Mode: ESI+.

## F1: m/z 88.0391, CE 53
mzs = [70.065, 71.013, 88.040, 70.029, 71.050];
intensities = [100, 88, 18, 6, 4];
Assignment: Mass differences fit NH3 to 71.013. Composition C3H6NO2+; not identified further. A better scan would help confirm this. The spectrum may be mixed. Elutes at 25.5 min.

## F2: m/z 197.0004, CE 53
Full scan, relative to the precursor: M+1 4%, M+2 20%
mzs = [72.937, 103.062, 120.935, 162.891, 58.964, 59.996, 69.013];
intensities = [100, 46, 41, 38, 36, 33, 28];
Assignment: Reads as inorganic or metal-containing ion. Estimated probability 0.65. Elutes at 25.4 min.

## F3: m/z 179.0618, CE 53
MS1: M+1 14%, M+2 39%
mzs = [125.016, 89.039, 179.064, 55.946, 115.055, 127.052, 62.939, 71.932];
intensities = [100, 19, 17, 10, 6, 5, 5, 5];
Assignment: Composition C11H12Cl+; not identified further. Class: Benzene and substituted derivatives. A better scan would help confirm this. Estimated probability 0.97. Elutes at 25.4 min.

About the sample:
Species: Rattus norvegicus
Instrument: Thermo Q Exactive Orbitrap
Time: 3 weeks treatment
Material: serum
Health: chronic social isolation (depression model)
Treatment: vehicle (saline)
Run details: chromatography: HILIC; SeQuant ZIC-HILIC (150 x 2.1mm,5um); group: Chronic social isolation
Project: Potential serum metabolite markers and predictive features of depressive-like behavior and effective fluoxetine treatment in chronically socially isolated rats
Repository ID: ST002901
